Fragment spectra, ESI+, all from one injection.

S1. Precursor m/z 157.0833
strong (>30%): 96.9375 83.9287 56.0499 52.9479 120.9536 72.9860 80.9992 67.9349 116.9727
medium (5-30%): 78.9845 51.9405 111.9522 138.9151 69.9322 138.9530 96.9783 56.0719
Reads as inorganic or metal-containing ion.

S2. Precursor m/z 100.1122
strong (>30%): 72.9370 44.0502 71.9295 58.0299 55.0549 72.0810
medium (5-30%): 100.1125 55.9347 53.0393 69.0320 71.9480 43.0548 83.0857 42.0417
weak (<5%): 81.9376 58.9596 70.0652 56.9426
C6H14N+; most likely C6H13N as [M+H]+. No structure assigned. Some main peaks are unassigned, so the spectrum may be mixed.

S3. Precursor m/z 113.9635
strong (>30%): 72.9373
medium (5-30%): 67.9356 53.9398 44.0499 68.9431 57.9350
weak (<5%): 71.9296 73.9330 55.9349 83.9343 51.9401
Reads as inorganic or metal-containing ion.

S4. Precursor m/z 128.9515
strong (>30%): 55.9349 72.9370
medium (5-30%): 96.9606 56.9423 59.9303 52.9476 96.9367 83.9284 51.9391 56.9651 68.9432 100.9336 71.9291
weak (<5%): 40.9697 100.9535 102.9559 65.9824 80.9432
Reads as inorganic or metal-containing ion.

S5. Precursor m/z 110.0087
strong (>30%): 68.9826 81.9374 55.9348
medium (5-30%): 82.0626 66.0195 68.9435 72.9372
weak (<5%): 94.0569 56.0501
Reads as inorganic or metal-containing ion.

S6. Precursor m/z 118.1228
strong (>30%): 59.0735 44.0502 [C2H6N+ (C4H10O lost)] 72.0814 [C4H10N+ (C2H6O lost)] 58.0652 [C3H8N+ (C3H8O lost)] 45.0343 [C2H5O+ (C4H11N lost)] 100.1117 [C6H14N+ (H2O lost)]
medium (5-30%): 118.1220 [precursor] 74.0965 [C4H12N+ (C2H4O lost)] 72.9372 46.0661 71.9287 89.9392 67.9357
weak (<5%): 70.0650 [C4H8N+ (C2H8O lost)] 56.0498 85.9382 43.0179
Likely N,N-Diethylethanolamine, CCN(CC)CCO (C6H15NO, [M+H]+). Class: Organonitrogen compounds.
Chance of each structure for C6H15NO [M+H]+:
0.79 N,N-Diethylethanolamine, CCN(CC)CCO
0.21 none of these

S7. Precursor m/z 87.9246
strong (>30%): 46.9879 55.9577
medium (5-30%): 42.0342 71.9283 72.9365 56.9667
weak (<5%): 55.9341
Reads as inorganic or metal-containing ion.

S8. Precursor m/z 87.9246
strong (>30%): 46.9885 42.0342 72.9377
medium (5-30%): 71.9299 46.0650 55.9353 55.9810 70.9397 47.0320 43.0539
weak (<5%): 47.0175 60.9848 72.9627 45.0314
Reads as inorganic or metal-containing ion.

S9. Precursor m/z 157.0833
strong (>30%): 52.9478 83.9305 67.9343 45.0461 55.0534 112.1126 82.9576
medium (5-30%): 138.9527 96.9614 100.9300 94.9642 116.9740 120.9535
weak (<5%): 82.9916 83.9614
Fragments with one fitting formula: 55.0534 C4H7+.

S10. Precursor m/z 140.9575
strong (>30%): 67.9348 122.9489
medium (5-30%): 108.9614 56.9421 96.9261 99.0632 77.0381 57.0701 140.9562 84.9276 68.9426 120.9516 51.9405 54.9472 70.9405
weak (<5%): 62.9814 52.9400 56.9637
Reads as inorganic or metal-containing ion.

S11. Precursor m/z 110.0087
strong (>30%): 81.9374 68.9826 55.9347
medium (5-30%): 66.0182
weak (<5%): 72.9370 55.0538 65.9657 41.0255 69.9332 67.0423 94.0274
Reads as inorganic or metal-containing ion.

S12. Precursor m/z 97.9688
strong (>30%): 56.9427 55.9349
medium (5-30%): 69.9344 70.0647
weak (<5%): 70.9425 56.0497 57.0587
Reads as inorganic or metal-containing ion.

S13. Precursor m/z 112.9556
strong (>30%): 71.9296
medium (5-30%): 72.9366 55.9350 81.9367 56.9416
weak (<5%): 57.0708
Reads as inorganic or metal-containing ion.

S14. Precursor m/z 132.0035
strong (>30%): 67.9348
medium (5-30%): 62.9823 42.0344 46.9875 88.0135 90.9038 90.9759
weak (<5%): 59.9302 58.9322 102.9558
Reads as inorganic or metal-containing ion.

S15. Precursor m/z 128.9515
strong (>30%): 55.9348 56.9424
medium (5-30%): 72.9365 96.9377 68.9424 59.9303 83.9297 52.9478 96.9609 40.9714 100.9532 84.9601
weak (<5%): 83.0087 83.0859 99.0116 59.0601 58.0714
Reads as inorganic or metal-containing ion.

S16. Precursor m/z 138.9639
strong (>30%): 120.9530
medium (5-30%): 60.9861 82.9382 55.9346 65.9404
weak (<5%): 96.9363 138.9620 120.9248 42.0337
Reads as inorganic or metal-containing ion.

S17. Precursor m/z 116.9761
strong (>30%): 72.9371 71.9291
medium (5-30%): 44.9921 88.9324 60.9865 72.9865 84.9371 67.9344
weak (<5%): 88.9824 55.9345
Reads as inorganic or metal-containing ion.

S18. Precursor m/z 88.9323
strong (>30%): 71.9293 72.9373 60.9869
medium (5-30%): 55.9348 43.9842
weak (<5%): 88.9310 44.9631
Reads as inorganic or metal-containing ion.

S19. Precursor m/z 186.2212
strong (>30%): 186.2209 [precursor] 130.1588 [C8H20N+ (C4H8 lost)] 57.0706 [C4H9+ (C8H19N lost)]
medium (5-30%): 74.0974 41.0389 [C3H5+ (C9H23N lost)] 86.0956 [C5H12N+ (C7H16 lost)] 116.0696
weak (<5%): 59.0611 56.9646 100.9317 70.9792 94.9817 114.0564 128.1400
Best ion formula, uncertain: C12H28N+. The call may need more than this one scan.

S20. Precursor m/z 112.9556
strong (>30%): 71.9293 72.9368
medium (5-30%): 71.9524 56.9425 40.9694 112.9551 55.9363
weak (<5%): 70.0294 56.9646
Reads as inorganic or metal-containing ion.

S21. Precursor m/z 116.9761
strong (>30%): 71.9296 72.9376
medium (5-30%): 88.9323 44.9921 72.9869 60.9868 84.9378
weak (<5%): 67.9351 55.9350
Reads as inorganic or metal-containing ion.

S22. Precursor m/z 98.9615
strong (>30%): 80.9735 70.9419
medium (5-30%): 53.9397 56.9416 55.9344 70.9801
Reads as inorganic or metal-containing ion.

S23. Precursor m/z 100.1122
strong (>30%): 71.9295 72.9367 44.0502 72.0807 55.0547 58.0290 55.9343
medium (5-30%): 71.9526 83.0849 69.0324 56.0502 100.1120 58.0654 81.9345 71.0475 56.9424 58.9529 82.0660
C6H14N+; most likely C6H13N as [M+H]+. No structure assigned. Some main peaks are unassigned, so the spectrum may be mixed.

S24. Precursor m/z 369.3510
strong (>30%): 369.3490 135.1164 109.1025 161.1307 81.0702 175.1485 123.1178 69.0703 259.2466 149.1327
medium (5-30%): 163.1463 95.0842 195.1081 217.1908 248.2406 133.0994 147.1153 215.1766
Fragments with one fitting formula: 149.1327 C11H17+, 135.1164 C10H15+, 81.0702 C6H9+, 69.0703 C5H9+.

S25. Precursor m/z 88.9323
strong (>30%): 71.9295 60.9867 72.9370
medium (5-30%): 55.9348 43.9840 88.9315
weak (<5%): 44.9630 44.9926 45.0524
Reads as inorganic or metal-containing ion.

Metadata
Organism: Homo sapiens
Instrument: 6545 Q-TOF LC/MS
Study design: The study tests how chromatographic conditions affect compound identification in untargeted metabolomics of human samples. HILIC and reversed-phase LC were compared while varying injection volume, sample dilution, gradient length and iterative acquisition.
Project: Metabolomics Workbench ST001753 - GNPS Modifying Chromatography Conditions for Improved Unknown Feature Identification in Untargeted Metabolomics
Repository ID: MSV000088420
